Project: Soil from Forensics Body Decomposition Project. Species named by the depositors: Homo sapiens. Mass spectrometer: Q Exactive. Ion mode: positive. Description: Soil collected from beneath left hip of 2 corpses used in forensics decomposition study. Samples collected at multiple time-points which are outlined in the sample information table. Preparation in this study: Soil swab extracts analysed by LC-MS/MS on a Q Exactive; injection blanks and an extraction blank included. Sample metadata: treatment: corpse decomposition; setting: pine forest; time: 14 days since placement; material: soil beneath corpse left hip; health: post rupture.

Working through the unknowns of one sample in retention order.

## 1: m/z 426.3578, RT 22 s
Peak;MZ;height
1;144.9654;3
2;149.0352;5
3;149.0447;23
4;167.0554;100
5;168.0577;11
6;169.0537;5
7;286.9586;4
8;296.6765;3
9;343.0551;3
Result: Reads as siloxane background ion. Estimated probability 0.95.

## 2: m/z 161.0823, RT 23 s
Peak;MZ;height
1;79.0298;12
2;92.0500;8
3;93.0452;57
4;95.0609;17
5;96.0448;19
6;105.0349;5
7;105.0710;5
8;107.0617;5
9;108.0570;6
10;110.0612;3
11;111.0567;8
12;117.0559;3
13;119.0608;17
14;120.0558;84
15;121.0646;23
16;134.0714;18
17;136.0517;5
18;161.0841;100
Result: Precursor loses HCN to 134.0714. Formula candidates: C8H9N4+ (score 0.88, explains 53%). Under C8H9N4+: peaks explained: 134.0714 C7H8N3+, 120.0558 C6H6N3+, 119.0608 C7H7N2+, 95.0609 C5H7N2+, 93.0452 C5H5N2+, 92.0500 C6H6N+, 79.0298 C4H3N2+. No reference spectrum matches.

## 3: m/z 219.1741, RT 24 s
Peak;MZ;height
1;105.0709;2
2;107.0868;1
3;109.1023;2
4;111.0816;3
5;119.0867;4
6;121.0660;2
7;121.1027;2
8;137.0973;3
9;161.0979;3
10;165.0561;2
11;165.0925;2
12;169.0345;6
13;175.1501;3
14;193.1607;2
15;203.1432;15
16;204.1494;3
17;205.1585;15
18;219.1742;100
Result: Ion formula probably C15H23O+. Estimated probability 0.88.
Chance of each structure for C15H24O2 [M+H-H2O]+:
3,5-Di-tert-butyl-4-hydroxybenzyl alcohol, CC(C)(C)c1cc(CO)cc(C(C)(C)C)c1O, p=49%
2,6-di-tert-butyl-4-methoxyphenol, COc1cc(C(C)(C)C)c(O)c(C(C)(C)C)c1, p=7%
2,5-Di-tert-butyl-4-methoxyphenol, COc1cc(C(C)(C)C)c(O)cc1C(C)(C)C, p=3%
none of these, p=41%
Peak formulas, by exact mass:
219.1742 C15H23O+ (precursor)
205.1585 C14H21O+ loss of CH2
203.1432 C14H19O+ loss of CH4
111.0816 C7H11O+
109.1023 C8H13+
105.0709 C8H9+

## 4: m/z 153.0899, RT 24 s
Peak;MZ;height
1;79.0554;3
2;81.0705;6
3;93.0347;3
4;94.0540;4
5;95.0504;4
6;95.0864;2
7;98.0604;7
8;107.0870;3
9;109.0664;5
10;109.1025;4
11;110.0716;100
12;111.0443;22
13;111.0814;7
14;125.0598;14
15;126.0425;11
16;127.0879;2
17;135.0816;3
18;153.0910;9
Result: Likely formula C9H12O2 ([M+H]+, ion C9H13O2+).

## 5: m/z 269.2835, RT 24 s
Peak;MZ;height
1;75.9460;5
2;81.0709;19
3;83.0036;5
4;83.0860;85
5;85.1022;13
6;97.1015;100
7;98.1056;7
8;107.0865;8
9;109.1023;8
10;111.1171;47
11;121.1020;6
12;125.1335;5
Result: A weak lead: FOH 18:1, C18H36O, [M+H]+. Estimated probability 0.51.
Peak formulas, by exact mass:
125.1335 C9H17+
111.1171 C8H15+
109.1023 C8H13+
97.1015 C7H13+
85.1022 C6H13+
83.0860 C6H11+
81.0709 C6H9+

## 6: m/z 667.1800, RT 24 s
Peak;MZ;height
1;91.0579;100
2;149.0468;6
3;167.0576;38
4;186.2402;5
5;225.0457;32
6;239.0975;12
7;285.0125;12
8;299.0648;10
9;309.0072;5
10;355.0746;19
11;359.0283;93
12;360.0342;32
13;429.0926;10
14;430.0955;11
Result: Reads as siloxane background ion. Estimated probability 0.95.

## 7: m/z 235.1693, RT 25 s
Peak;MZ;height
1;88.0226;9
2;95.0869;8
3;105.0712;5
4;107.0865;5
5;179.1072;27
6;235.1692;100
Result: Likely formula C15H22O2 ([M+H]+, ion C15H23O2+). Estimated probability 0.75.
Peak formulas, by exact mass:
235.1692 C15H23O2+ (precursor)
179.1072 C11H15O2+ loss of C4H8
107.0865 C8H11+

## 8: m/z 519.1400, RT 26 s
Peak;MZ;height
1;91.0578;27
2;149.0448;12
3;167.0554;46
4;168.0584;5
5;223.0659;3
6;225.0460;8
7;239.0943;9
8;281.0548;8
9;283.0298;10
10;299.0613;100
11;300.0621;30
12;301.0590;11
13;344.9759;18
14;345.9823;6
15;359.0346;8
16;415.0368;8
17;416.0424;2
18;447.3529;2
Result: Reads as siloxane background ion. Estimated probability 0.95.

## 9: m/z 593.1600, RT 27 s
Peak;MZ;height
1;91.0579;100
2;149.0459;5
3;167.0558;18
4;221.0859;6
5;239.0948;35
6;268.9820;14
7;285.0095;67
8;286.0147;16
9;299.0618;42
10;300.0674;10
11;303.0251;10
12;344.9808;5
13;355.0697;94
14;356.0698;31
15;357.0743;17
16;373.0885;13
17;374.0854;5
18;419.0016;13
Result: Reads as siloxane background ion. Estimated probability 0.95.

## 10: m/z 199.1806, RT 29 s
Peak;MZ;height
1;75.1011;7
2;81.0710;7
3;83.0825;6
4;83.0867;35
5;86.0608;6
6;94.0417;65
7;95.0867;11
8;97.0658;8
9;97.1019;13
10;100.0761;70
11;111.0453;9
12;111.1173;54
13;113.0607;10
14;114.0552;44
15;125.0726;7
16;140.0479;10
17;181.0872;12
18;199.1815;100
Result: Ion formula probably C11H23N2O+. Estimated probability 0.64.
Peak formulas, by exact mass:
199.1815 C11H23N2O+ (precursor)
111.1173 C8H15+ loss of C3H8N2O
100.0761 C5H10NO+ loss of C6H13N
97.1019 C7H13+
97.0658 C6H9O+
94.0417 C6H6O+•
86.0608 C4H8NO+
81.0710 C6H9+

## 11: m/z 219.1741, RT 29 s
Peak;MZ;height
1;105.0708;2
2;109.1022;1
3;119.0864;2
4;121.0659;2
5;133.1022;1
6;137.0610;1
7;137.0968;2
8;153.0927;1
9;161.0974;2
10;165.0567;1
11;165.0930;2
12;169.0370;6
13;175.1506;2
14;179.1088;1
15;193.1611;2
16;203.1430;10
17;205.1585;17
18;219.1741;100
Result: Ion formula probably C15H23O+. Estimated probability 0.88.
Chance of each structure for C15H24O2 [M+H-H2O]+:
3,5-Di-tert-butyl-4-hydroxybenzyl alcohol, CC(C)(C)c1cc(CO)cc(C(C)(C)C)c1O, p=49%
2,6-di-tert-butyl-4-methoxyphenol, COc1cc(C(C)(C)C)c(O)c(C(C)(C)C)c1, p=7%
2,5-Di-tert-butyl-4-methoxyphenol, COc1cc(C(C)(C)C)c(O)cc1C(C)(C)C, p=3%
none of these, p=41%
Peak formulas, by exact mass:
219.1741 C15H23O+ (precursor)
205.1585 C14H21O+ loss of CH2
203.1430 C14H19O+ loss of CH4
137.0968 C9H13O+ loss of C6H10
121.0659 C8H9O+ loss of C7H14
119.0864 C9H11+
109.1022 C8H13+
105.0708 C8H9+

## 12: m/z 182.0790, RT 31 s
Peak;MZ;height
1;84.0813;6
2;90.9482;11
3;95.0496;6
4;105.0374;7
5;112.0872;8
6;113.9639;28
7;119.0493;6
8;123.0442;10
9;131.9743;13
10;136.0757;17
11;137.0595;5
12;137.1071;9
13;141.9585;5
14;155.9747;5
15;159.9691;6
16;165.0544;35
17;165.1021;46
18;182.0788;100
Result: Ion formula probably C7H13NNaO3+. This ion alone may not settle the call.

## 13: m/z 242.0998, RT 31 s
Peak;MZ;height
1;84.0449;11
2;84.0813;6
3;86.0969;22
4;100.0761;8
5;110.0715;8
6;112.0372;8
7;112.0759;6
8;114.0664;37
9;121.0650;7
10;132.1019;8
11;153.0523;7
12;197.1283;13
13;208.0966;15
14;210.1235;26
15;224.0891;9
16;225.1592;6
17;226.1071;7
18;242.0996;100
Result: The ion is C9H17NNaO5+. A better scan would help confirm this.

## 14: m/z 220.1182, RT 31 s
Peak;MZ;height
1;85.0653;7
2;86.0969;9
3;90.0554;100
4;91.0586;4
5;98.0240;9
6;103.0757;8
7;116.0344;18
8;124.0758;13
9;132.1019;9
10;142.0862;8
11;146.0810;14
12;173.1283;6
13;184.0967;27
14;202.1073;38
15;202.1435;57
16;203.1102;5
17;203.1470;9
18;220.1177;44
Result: Likely pantothenic acid, CC(C)(CO)C(O)C(=O)NCCC(=O)O (C9H17NO5, [M+H]+). Estimated probability 0.85.
Chance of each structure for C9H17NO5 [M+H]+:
pantothenic acid, CC(C)(CO)C(O)C(=O)NCCC(=O)O, p=85%
none of these, p=15%
Peak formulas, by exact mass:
220.1177 C9H18NO5+ (precursor)
202.1073 C9H16NO4+ loss of H2O
184.0967 C9H14NO3+ loss of 2 H2O
146.0810 C6H12NO3+ (piece *NC(=O)C(O)C(C)(C)CO)
142.0862 C7H12NO2+ loss of C2H6O3
132.1019 C6H14NO2+ loss of C3H4O3
124.0758 C7H10NO+ loss of C2H8O4
116.0344 C4H6NO3+ (piece *C(=O)NCCC(=O)O)
103.0757 C5H11O2+ (piece *C(O)C(C)(C)CO)
98.0240 C4H4NO2+
90.0554 C3H8NO2+
86.0969 C5H12N+
85.0653 C5H9O+

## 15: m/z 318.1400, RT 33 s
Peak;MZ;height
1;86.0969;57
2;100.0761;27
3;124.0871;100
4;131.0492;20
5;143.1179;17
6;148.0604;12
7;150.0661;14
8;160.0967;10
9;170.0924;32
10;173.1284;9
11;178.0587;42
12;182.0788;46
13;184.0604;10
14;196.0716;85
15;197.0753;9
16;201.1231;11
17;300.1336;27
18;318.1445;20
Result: Fragments with one fitting formula: 170.0924 C7H12N3O2+, 124.0871 C6H10N3+, 100.0761 C5H10NO+, 86.0969 C5H12N+. No confident formula. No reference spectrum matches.

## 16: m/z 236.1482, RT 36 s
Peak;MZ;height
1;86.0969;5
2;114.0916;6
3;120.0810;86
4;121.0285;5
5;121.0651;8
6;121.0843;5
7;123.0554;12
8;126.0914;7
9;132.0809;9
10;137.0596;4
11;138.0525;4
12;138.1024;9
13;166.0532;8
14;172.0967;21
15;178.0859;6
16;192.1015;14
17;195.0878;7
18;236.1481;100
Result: Fragments with one fitting formula: 138.1024 C7H12N3+, 132.0809 C9H10N+, 120.0810 C8H10N+, 114.0916 C6H12NO+, 86.0969 C5H12N+. Formula candidates: C10H22NO5+ (score 0.12, explains 62%). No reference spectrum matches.

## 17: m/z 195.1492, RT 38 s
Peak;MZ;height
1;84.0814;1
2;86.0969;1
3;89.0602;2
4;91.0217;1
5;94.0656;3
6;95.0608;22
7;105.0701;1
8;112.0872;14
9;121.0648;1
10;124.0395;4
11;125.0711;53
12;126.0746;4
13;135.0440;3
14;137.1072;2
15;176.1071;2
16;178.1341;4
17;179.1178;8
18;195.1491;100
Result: Ion formula probably C11H19N2O+. This ion alone may not settle the call. Estimated probability 0.55.
Peak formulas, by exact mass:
195.1491 C11H19N2O+ (precursor)
179.1178 C10H15N2O+ loss of CH4
125.0711 C6H9N2O+ loss of C5H10
95.0608 C5H7N2+
94.0656 C6H8N+

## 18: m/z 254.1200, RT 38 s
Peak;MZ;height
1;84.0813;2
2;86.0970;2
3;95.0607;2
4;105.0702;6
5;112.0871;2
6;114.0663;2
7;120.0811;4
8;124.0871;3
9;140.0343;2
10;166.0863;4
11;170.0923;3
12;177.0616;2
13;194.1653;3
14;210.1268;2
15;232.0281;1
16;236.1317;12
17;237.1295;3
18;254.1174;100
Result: Fragments with one fitting formula: 120.0811 C8H10N+, 105.0702 C8H9+, 86.0970 C5H12N+, 84.0813 C5H10N+. No confident formula. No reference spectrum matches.

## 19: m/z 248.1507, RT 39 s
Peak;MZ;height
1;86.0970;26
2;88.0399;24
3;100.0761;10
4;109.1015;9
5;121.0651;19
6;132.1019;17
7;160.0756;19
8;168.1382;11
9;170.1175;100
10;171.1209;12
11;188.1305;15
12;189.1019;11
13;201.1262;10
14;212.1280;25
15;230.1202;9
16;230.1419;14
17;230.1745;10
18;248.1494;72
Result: Likely formula C11H21NO5 ([M+H]+, ion C11H22NO5+). Estimated probability 0.73.
Peak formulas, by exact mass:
248.1494 C11H22NO5+ (precursor)
212.1280 C11H18NO3+ loss of 2 H2O
170.1175 C9H16NO2+ loss of C2H6O3
168.1382 C10H18NO+ loss of CH4O4
160.0756 C10H10NO+ loss of CH12O4
132.1019 C6H14NO2+
121.0651 C8H9O+
109.1015 C8H13+
100.0761 C5H10NO+
88.0399 C3H6NO2+
86.0970 C5H12N+

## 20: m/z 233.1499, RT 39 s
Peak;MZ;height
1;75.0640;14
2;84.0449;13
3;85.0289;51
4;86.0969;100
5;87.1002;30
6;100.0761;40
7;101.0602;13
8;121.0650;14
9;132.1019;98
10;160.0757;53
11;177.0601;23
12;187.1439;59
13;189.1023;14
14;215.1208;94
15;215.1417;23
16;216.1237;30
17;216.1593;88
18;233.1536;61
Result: Precursor loses CH2O2 to 187.1439. Fragments with one fitting formula: 132.1019 C6H14NO2+, 101.0602 C5H9O2+, 100.0761 C5H10NO+, 86.0969 C5H12N+, 85.0289 C4H5O2+, 84.0449 C4H6NO+. No confident formula. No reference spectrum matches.

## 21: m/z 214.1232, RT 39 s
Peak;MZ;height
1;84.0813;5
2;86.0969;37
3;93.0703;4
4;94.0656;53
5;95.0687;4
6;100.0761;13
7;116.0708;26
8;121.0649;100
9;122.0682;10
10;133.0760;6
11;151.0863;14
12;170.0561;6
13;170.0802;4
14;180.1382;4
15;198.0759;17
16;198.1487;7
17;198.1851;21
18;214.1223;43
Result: Likely formula C14H15NO ([M+H]+, ion C14H16NO+). Estimated probability 0.71.
Peak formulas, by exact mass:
214.1223 C14H16NO+ (precursor)
121.0649 C8H9O+ loss of C6H7N
100.0761 C5H10NO+
94.0656 C6H8N+
93.0703 C7H9+
84.0813 C5H10N+

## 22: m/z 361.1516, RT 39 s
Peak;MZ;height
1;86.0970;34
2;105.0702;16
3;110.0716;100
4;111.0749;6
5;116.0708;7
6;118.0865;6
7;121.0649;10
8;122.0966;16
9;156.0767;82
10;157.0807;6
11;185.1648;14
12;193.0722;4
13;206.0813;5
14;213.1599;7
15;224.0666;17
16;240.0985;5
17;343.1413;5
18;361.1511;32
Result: Ion formula probably C17H21N4O5+. A better scan would help confirm this. Estimated probability 0.65.
Peak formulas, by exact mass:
361.1511 C17H21N4O5+ (precursor)
343.1413 C17H19N4O4+ loss of H2O
240.0985 C10H14N3O4+
224.0666 C9H10N3O4+
206.0813 C11H12NO3+
193.0722 C8H9N4O2+
156.0767 C6H10N3O2+
122.0966 C8H12N+
121.0649 C8H9O+
118.0865 C5H12NO2+
116.0708 C5H10NO2+
110.0716 C5H8N3+
105.0702 C8H9+
86.0970 C5H12N+

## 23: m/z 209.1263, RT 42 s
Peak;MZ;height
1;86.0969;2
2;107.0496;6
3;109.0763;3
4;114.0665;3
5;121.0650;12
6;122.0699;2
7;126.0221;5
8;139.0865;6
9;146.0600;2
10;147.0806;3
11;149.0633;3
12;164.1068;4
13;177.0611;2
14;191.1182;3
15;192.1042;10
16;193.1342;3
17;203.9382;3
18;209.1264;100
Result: Ion formula probably C9H18N2NaO2+. This ion alone may not settle the call.

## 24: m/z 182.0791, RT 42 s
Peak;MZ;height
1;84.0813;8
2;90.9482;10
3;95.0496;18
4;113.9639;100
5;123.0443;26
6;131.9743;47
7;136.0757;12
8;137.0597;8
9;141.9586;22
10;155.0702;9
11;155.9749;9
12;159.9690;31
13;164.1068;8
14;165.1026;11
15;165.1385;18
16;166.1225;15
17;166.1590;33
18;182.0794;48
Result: Fragments with one fitting formula: 84.0813 C5H10N+. No confident formula. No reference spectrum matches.

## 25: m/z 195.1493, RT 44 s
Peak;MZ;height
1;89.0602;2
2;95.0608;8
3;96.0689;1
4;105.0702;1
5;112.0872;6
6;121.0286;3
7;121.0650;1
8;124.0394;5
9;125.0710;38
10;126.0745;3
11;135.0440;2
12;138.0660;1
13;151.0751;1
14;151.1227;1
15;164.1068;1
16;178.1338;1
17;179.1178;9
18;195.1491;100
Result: Ion formula probably C11H19N2O+. This ion alone may not settle the call. Estimated probability 0.58.
Peak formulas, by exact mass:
195.1491 C11H19N2O+ (precursor)
179.1178 C10H15N2O+ loss of CH4
125.0710 C6H9N2O+ loss of C5H10
95.0608 C5H7N2+
